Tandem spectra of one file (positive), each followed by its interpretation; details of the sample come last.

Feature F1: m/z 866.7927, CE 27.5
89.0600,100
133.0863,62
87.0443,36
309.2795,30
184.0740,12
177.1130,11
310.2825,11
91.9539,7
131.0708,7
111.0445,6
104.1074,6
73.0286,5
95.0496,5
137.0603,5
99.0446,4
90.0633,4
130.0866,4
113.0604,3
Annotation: By mass alone: 104.1074 C5H14NO+, 89.0600 C4H9O2+, 87.0443 C4H7O2+, 73.0286 C3H5O2+. The spectrum may be mixed. RT 168 s.

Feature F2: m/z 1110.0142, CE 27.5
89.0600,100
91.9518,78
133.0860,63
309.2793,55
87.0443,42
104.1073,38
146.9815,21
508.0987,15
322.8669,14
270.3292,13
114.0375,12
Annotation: By mass alone: 104.1073 C5H14NO+, 89.0600 C4H9O2+, 87.0443 C4H7O2+. The spectrum may be mixed. RT 171 s.

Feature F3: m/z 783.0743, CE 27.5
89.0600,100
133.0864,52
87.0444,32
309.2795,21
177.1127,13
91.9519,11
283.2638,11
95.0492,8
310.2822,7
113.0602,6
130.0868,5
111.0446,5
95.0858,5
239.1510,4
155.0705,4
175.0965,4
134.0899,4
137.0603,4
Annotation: By mass alone: 89.0600 C4H9O2+, 87.0444 C4H7O2+. RT 168 s.

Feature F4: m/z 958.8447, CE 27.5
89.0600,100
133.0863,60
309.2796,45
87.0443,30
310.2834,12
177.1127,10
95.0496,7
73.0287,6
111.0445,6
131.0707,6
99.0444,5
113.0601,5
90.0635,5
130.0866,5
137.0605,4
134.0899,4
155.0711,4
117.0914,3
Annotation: By mass alone: 89.0600 C4H9O2+, 87.0443 C4H7O2+, 73.0287 C3H5O2+. The spectrum may be mixed. RT 174 s.

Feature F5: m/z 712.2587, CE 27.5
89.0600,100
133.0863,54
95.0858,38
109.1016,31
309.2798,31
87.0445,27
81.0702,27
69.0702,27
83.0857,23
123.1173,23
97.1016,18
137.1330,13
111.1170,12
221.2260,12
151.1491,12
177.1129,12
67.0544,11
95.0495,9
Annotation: By mass alone: 123.1173 C9H15+, 109.1016 C8H13+, 95.0858 C7H11+, 89.0600 C4H9O2+, 87.0445 C4H7O2+, 83.0857 C6H11+, 81.0702 C6H9+, 69.0702 C5H9+. Ranked ion formulas (unconfirmed): C29H47NO17P+ (score 0.33, explains 100%); C36H42NO14+ (score 0.12, explains 100%). The spectrum may be mixed. RT 174 s.

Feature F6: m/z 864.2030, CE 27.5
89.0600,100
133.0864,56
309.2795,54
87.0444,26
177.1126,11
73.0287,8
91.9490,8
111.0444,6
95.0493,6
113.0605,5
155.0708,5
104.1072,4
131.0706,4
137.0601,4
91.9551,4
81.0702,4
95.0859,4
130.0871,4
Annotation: By mass alone: 89.0600 C4H9O2+, 87.0444 C4H7O2+, 73.0287 C3H5O2+. RT 187 s.

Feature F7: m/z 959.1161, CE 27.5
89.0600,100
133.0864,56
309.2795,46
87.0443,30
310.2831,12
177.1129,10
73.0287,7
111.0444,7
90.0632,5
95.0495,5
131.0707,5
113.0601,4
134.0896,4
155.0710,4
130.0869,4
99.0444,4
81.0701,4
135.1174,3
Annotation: By mass alone: 89.0600 C4H9O2+, 87.0443 C4H7O2+, 73.0287 C3H5O2+. The spectrum may be mixed. RT 180 s.

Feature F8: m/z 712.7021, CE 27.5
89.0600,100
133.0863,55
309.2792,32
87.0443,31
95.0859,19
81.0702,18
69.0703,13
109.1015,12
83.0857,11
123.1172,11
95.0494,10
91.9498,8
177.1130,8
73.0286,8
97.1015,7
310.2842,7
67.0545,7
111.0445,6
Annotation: By mass alone: 123.1172 C9H15+, 109.1015 C8H13+, 95.0859 C7H11+, 89.0600 C4H9O2+, 87.0443 C4H7O2+, 83.0857 C6H11+, 81.0702 C6H9+, 69.0703 C5H9+. The spectrum may be mixed. RT 179 s.

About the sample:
Organism: Mus musculus
MS platform: Thermo Q Exactive Orbitrap
Medium: control diet
Material: blood plasma
Treatment: vehicle
This injection: sample source: Plasma; chromatography: Reversed phase; Thermo Acclaim C30 (150 x 2.1mm,3um); diet: ctrl
Dataset: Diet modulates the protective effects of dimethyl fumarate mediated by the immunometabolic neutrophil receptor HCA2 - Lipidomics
